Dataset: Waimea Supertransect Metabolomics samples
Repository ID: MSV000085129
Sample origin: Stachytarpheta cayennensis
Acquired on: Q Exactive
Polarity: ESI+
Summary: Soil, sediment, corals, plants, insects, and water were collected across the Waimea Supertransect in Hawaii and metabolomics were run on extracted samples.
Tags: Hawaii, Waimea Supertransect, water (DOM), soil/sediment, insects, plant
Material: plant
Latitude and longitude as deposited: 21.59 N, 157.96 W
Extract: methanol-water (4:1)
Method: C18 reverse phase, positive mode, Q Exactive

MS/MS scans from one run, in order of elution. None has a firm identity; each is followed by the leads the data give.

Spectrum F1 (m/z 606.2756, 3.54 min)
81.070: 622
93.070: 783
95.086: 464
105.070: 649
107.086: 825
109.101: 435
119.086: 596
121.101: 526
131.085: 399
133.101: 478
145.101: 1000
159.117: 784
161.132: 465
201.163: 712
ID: Ion formula probably C27H44NO14+. This ion alone may not settle the call.
Peaks:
201.163 = C15H21+
161.132 = C12H17+
159.117 = C12H15+
145.101 = C11H13+
133.101 = C10H13+
131.085 = C10H11+
121.101 = C9H13+
119.086 = C9H11+
109.101 = C8H13+
107.086 = C8H11+
105.070 = C8H9+
95.086 = C7H11+
93.070 = C7H9+
81.070 = C6H9+

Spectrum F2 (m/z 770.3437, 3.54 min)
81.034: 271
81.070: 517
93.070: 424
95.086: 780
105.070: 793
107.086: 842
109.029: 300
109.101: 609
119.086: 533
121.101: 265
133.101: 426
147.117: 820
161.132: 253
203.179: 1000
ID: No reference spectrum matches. Formula: undetermined. By mass alone: 161.132 C12H17+, 147.117 C11H15+, 133.101 C10H13+, 121.101 C9H13+, 119.086 C9H11+, 109.101 C8H13+, 109.029 C6H5O2+, 107.086 C8H11+, 105.070 C8H9+, 95.086 C7H11+, 93.070 C7H9+, 81.070 C6H9+, 81.034 C5H5O+.

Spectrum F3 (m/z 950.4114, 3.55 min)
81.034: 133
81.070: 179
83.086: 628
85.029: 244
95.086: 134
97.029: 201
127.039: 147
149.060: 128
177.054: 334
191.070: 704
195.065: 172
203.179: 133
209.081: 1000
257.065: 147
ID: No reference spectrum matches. Formula: undetermined. By mass alone: 127.039 C6H7O3+, 97.029 C5H5O2+, 95.086 C7H11+, 85.029 C4H5O2+, 83.086 C6H11+, 81.070 C6H9+, 81.034 C5H5O+.

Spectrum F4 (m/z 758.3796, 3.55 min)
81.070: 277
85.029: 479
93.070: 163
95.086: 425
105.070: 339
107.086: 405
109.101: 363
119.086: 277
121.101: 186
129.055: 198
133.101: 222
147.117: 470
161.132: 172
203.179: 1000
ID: Ion formula probably C33H60NO18+. This ion alone may not settle the call.
Peaks:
203.179 = C15H23+
161.132 = C12H17+
147.117 = C11H15+
133.101 = C10H13+
129.055 = C6H9O3+
121.101 = C9H13+
119.086 = C9H11+
109.101 = C8H13+
107.086 = C8H11+
105.070 = C8H9+
95.086 = C7H11+
93.070 = C7H9+
85.029 = C4H5O2+
81.070 = C6H9+

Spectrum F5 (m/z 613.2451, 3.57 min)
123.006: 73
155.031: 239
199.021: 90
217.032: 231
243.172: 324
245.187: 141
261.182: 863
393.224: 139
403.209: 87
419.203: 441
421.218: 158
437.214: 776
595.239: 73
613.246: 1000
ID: Ion C27H42NaO14+, likely [M+Na]+ of C27H42O14; structure open.
Peaks:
613.246 = C27H42NaO14+ (precursor)
595.239 = C27H40NaO13+ (loss of H2O)
437.214 = C21H34NaO8+ (loss of C6H8O6)
419.203 = C21H32NaO7+ (loss of C6H10O7)
403.209 = C21H32NaO6+
393.224 = C20H34NaO6+
261.182 = C15H26NaO2+
245.187 = C15H26NaO+
243.172 = C15H24NaO+
217.032 = C6H10NaO7+
199.021 = C6H8NaO6+
155.031 = C5H8NaO4+
123.006 = C4H4NaO3+

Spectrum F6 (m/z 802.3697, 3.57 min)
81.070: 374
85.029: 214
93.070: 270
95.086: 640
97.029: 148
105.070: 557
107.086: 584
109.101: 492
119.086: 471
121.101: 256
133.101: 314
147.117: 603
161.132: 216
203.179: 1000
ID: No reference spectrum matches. Formula: undetermined. By mass alone: 161.132 C12H17+, 147.117 C11H15+, 133.101 C10H13+, 121.101 C9H13+, 119.086 C9H11+, 109.101 C8H13+, 107.086 C8H11+, 105.070 C8H9+, 97.029 C5H5O2+, 95.086 C7H11+, 93.070 C7H9+, 85.029 C4H5O2+, 81.070 C6H9+.

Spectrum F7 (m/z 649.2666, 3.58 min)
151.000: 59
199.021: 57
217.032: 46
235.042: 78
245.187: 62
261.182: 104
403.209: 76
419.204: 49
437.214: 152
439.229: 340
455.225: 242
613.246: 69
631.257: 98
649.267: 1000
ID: Ion C27H46NaO16+, likely [M+Na]+ of C27H46O16; structure open.
Peaks:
649.267 = C27H46NaO16+ (precursor)
631.257 = C27H44NaO15+ (loss of H2O)
455.225 = C21H36NaO9+ (loss of C6H10O7)
439.229 = C21H36NaO8+
437.214 = C21H34NaO8+
419.204 = C21H32NaO7+
403.209 = C21H32NaO6+
261.182 = C15H26NaO2+
235.042 = C6H12NaO8+
217.032 = C6H10NaO7+
199.021 = C6H8NaO6+
151.000 = C5H4NaO4+

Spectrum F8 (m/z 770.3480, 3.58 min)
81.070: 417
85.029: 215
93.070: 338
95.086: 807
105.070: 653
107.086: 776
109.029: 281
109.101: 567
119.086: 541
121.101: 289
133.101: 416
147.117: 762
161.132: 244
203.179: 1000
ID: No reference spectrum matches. Formula: undetermined. By mass alone: 161.132 C12H17+, 147.117 C11H15+, 133.101 C10H13+, 121.101 C9H13+, 119.086 C9H11+, 109.101 C8H13+, 109.029 C6H5O2+, 107.086 C8H11+, 105.070 C8H9+, 95.086 C7H11+, 93.070 C7H9+, 85.029 C4H5O2+, 81.070 C6H9+.

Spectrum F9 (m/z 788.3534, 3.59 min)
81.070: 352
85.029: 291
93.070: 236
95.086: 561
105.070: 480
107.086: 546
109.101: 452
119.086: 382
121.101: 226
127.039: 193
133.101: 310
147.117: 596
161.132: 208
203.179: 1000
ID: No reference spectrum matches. Formula: undetermined. By mass alone: 161.132 C12H17+, 147.117 C11H15+, 133.101 C10H13+, 127.039 C6H7O3+, 121.101 C9H13+, 119.086 C9H11+, 109.101 C8H13+, 107.086 C8H11+, 105.070 C8H9+, 95.086 C7H11+, 93.070 C7H9+, 85.029 C4H5O2+, 81.070 C6H9+.

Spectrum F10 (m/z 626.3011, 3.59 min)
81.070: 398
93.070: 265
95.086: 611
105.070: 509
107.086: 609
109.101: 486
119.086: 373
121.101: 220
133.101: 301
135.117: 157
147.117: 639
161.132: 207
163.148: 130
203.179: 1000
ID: Ion C27H48NO15+, likely [M+NH4]+ of C27H44O15; structure open.
Peaks:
203.179 = C15H23+
163.148 = C12H19+
161.132 = C12H17+
147.117 = C11H15+
135.117 = C10H15+
133.101 = C10H13+
121.101 = C9H13+
119.086 = C9H11+
109.101 = C8H13+
107.086 = C8H11+
105.070 = C8H9+
95.086 = C7H11+
93.070 = C7H9+
81.070 = C6H9+

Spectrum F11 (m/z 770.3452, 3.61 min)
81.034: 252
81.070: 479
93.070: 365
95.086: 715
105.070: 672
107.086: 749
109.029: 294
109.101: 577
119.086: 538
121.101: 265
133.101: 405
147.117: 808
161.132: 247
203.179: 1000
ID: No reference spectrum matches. Formula: undetermined. By mass alone: 161.132 C12H17+, 147.117 C11H15+, 133.101 C10H13+, 121.101 C9H13+, 119.086 C9H11+, 109.101 C8H13+, 109.029 C6H5O2+, 107.086 C8H11+, 105.070 C8H9+, 95.086 C7H11+, 93.070 C7H9+, 81.070 C6H9+, 81.034 C5H5O+.

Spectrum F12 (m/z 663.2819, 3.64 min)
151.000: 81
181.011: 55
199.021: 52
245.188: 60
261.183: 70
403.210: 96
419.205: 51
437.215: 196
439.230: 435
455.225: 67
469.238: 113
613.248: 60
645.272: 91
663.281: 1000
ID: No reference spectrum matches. Candidate ion formulas, none certain: C33H44N4NaO7S+ (score 0.26, explains 100%). Precursor loses H2O to 645.272.

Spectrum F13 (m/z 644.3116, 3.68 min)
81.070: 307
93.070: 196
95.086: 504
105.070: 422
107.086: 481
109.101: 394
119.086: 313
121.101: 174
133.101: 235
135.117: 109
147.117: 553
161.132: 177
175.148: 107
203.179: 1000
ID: Ion formula probably C27H50NO16+. This ion alone may not settle the call.
Peaks:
203.179 = C15H23+
175.148 = C13H19+
161.132 = C12H17+
147.117 = C11H15+
135.117 = C10H15+
133.101 = C10H13+
121.101 = C9H13+
119.086 = C9H11+
109.101 = C8H13+
107.086 = C8H11+
105.070 = C8H9+
95.086 = C7H11+
93.070 = C7H9+
81.070 = C6H9+

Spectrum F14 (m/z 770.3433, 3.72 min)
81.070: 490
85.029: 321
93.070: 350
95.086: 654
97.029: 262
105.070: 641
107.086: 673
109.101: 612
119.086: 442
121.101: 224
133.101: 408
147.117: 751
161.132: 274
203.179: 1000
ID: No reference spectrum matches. Formula: undetermined. By mass alone: 161.132 C12H17+, 147.117 C11H15+, 133.101 C10H13+, 121.101 C9H13+, 119.086 C9H11+, 109.101 C8H13+, 107.086 C8H11+, 105.070 C8H9+, 97.029 C5H5O2+, 95.086 C7H11+, 93.070 C7H9+, 85.029 C4H5O2+, 81.070 C6H9+.

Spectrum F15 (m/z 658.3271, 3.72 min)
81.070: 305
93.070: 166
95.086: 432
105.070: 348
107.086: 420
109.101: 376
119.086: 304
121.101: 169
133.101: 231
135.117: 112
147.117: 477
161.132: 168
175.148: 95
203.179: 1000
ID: Ion formula probably C28H52NO16+.
Peaks:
203.179 = C15H23+
175.148 = C13H19+
161.132 = C12H17+
147.117 = C11H15+
135.117 = C10H15+
133.101 = C10H13+
121.101 = C9H13+
119.086 = C9H11+
109.101 = C8H13+
107.086 = C8H11+
105.070 = C8H9+
95.086 = C7H11+
93.070 = C7H9+
81.070 = C6H9+
